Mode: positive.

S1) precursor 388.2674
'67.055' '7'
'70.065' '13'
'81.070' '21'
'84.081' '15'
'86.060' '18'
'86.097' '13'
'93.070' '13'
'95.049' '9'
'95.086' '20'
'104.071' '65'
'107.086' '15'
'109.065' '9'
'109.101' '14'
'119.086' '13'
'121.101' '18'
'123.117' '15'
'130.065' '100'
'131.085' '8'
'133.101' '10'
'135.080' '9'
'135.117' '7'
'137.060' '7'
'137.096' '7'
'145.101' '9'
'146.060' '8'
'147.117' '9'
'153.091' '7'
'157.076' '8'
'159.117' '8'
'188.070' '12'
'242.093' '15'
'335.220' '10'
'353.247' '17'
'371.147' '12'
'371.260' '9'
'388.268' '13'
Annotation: Fragments with one fitting formula: 159.117 C12H15+, 157.076 C10H9N2+, 147.117 C11H15+, 145.101 C11H13+, 135.117 C10H15+, 131.085 C10H11+, 130.065 C9H8N+, 123.117 C9H15+, 119.086 C9H11+, 109.101 C8H13+, 107.086 C8H11+, 104.071 C4H10NO2+, 95.086 C7H11+, 95.049 C6H7O+, 93.070 C7H9+, 86.097 C5H12N+, 86.060 C4H8NO+, 84.081 C5H10N+, 81.070 C6H9+, 70.065 C4H8N+, 67.055 C5H7+. Often a marker: 130.065 (indole methylene); isomers are possible. Ranked ion formulas (unconfirmed): C20H38NO6+, score 0.26. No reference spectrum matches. Retention 2.9 min.

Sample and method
Source: Mus musculus
Instrument: Q Exactive
Study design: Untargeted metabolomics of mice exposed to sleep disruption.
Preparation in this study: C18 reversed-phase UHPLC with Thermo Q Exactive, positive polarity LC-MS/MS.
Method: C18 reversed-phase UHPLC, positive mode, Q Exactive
Treatment: sleep disruption (group not specified)
Strain: C57BL/6N
Title: ONR MouseStudy
